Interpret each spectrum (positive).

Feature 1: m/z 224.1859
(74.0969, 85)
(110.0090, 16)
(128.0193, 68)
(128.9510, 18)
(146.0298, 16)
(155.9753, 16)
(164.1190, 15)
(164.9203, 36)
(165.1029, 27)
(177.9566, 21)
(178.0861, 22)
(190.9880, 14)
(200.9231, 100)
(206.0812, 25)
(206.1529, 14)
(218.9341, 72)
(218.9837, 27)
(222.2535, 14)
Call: Small ions: 164.1190 C9H14N3+, 74.0969 C4H12N+. tR 0.9 min.

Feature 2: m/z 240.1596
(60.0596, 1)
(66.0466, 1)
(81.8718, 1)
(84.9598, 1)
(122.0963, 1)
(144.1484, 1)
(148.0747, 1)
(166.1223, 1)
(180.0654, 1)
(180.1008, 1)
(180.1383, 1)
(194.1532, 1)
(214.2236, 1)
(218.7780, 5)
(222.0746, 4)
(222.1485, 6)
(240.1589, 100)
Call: Mass differences fit C2H4O2 to 180.1383. Fragment formulas: 180.1383 C11H18NO+, 122.0963 C8H12N+. The ion is C13H22NO3+. tR 0.9 min.

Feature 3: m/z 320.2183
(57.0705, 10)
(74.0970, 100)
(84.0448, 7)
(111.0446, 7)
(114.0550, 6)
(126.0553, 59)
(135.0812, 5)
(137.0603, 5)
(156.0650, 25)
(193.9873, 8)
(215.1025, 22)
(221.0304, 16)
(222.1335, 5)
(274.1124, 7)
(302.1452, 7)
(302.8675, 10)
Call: Small ions: 126.0553 C6H8NO2+, 84.0448 C4H6NO+, 74.0970 C4H12N+. Formula candidates: C14H30N3O5+ (50% of fragment height). tR 0.9 min.

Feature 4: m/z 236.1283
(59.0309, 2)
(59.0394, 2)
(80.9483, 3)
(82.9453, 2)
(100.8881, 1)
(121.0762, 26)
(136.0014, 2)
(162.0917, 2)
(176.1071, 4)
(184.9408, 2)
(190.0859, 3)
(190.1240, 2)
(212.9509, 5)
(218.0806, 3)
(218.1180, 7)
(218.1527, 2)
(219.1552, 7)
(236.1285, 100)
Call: Mass differences fit H2O to 218.1180, C2H6O to 190.0859, C2H4O2 to 176.1071. The ion is C13H18NO3+. This scan alone may not settle the call. tR 1.0 min.

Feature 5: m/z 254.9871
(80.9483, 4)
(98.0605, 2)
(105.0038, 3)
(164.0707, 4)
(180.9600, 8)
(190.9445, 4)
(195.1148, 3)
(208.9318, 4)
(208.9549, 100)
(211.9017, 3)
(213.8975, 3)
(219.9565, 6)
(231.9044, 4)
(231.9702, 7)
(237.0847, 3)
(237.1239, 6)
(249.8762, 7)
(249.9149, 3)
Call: Reads as inorganic or metal-containing ion. tR 1.0 min.

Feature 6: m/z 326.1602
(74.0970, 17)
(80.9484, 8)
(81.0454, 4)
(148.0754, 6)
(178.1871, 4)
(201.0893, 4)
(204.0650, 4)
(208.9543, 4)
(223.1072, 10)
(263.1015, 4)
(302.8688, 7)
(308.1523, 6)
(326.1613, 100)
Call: Small ions: 81.0454 C4H5N2+, 74.0970 C4H12N+. tR 0.9 min.

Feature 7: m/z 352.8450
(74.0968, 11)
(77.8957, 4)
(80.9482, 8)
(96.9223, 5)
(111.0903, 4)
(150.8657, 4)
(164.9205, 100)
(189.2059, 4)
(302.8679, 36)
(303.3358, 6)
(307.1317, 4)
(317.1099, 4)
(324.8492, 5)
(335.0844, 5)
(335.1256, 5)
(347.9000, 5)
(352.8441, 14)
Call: Reads as inorganic or metal-containing ion. tR 0.9 min.

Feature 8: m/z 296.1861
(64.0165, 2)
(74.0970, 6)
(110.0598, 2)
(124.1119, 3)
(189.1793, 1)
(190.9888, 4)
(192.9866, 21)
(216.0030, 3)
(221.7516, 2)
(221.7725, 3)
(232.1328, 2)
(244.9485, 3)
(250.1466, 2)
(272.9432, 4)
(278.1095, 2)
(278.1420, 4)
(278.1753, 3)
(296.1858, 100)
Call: Mass differences fit H2O to 278.1753. Best ion formula, uncertain: C16H26NO4+. This scan alone may not settle the call. tR 1.0 min.

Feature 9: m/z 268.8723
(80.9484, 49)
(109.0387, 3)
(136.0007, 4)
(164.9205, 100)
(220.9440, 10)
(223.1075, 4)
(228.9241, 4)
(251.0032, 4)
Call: Reads as inorganic or metal-containing ion. tR 0.9 min.

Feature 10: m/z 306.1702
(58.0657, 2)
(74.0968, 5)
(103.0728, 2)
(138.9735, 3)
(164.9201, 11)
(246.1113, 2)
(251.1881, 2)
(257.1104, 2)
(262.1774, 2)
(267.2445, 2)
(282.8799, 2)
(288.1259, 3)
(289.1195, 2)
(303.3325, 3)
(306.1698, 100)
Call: Best ion formula, uncertain: C17H24NO4+. This scan alone may not settle the call. tR 1.0 min.

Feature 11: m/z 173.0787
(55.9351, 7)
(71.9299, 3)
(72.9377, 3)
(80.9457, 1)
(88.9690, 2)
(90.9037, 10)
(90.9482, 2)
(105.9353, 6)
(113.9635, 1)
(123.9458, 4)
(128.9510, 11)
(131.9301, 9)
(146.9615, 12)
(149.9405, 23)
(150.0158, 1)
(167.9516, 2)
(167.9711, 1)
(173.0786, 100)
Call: Reads as inorganic or metal-containing ion. tR 0.9 min.

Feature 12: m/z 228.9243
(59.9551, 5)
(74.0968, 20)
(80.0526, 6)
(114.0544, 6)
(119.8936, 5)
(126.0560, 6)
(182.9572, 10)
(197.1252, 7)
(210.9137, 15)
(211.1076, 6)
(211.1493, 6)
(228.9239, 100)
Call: Reads as inorganic or metal-containing ion. This scan alone may not settle the call. tR 0.9 min.

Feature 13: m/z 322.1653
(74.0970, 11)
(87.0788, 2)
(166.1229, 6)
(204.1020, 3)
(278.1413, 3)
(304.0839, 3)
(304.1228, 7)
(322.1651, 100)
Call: Best ion formula, uncertain: C17H24NO5+. This scan alone may not settle the call. tR 1.0 min.

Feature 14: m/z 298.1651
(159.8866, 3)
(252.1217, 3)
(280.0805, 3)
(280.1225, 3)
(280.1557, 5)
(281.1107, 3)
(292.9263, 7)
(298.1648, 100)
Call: Mass differences fit H2O to 280.1557. Best ion formula, uncertain: C15H24NO5+. This ion alone may not settle the call. tR 1.0 min.

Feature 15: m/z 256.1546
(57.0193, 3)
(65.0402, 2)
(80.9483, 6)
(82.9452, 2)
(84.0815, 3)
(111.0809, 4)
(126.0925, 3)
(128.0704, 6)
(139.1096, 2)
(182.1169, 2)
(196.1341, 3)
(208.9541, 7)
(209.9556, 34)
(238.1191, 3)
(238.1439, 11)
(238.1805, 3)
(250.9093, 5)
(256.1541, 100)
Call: Mass differences fit H2O to 238.1439. Best ion formula, uncertain: C13H22NO4+. This scan alone may not settle the call. tR 0.8 min.

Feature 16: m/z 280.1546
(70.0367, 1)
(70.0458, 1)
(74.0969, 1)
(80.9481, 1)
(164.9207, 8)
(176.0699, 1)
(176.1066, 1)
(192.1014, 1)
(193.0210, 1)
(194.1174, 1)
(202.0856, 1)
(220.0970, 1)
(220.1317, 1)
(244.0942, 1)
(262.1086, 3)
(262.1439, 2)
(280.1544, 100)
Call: Mass differences fit H2O to 262.1439. The ion is C15H22NO4+. This scan alone may not settle the call. tR 0.9 min.

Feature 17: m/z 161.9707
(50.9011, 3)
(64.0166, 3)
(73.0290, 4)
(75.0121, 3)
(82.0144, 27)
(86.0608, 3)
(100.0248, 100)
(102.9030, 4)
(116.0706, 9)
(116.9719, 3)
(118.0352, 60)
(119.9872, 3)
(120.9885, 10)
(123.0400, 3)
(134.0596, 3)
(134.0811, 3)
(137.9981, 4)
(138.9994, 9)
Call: Mass differences fit SO3 to 82.0144. tR 0.9 min.

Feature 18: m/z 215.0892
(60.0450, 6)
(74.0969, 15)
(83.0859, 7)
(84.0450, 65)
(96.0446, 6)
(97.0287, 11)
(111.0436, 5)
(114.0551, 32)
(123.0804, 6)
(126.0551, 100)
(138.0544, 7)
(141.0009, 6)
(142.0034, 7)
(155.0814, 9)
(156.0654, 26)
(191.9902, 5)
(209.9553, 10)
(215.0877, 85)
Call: Small ions: 84.0450 C4H6NO+, 83.0859 C6H11+, 60.0450 C2H6NO+. Possible markers: 84.0450 (glutamate or glutamine fragment). tR 1.0 min.

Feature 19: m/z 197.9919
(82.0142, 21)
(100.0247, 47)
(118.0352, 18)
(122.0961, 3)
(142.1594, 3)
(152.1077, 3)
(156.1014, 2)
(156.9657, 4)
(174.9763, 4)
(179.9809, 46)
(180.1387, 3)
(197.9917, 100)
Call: Mass differences fit H2O to 179.9809, SO3 to 118.0352. tR 0.9 min.

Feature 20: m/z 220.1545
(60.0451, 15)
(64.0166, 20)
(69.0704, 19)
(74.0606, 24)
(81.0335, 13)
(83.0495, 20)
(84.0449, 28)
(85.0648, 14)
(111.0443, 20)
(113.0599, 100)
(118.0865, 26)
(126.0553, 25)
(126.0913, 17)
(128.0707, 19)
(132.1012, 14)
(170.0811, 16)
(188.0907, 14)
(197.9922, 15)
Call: Best ion formula, uncertain: C10H22NO4+. This scan alone may not settle the call. tR 1.0 min.

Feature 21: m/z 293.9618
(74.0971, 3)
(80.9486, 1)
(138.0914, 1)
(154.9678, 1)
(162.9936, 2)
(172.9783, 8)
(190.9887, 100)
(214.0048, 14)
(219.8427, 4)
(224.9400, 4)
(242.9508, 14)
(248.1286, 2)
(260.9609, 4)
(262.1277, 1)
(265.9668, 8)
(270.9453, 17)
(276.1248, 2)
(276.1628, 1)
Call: Reads as inorganic or metal-containing ion. tR 0.9 min.

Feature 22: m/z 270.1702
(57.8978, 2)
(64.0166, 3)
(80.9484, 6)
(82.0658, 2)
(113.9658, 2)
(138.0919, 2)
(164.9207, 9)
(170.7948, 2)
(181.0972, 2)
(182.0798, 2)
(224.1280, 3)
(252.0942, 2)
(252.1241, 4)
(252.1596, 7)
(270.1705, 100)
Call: Mass differences fit H2O to 252.1596, C2H6O to 224.1280. Best ion formula, uncertain: C14H24NO4+. This scan alone may not settle the call. tR 0.9 min.

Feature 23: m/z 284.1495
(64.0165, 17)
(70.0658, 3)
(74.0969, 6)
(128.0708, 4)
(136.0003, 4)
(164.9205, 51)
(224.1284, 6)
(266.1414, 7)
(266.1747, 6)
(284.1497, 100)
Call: Mass differences fit C2H4O2 to 224.1284. Best ion formula, uncertain: C14H22NO5+. This ion alone may not settle the call. tR 0.9 min.

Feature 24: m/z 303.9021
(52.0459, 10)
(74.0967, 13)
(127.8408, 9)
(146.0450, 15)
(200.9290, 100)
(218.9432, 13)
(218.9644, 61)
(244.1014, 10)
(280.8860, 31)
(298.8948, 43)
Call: Reads as inorganic or metal-containing ion. tR 0.9 min.

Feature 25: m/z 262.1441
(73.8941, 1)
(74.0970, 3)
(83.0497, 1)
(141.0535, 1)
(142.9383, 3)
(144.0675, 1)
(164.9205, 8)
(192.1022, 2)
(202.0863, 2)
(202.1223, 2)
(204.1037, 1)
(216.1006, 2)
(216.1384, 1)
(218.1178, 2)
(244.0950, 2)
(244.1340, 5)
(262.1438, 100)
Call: Mass differences fit H2O to 244.1340, CH2O2 to 216.1384. Best ion formula, uncertain: C15H20NO3+. tR 1.0 min.

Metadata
Source given for the study: environmental samples
MS platform: Q Exactive
Study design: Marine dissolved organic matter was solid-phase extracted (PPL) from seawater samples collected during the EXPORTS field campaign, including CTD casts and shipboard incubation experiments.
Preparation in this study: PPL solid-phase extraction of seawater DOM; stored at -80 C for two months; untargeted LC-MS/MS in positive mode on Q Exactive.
Method: LC-MS/MS positive mode, Q Exactive
Setting: CTD cast seawater
Material: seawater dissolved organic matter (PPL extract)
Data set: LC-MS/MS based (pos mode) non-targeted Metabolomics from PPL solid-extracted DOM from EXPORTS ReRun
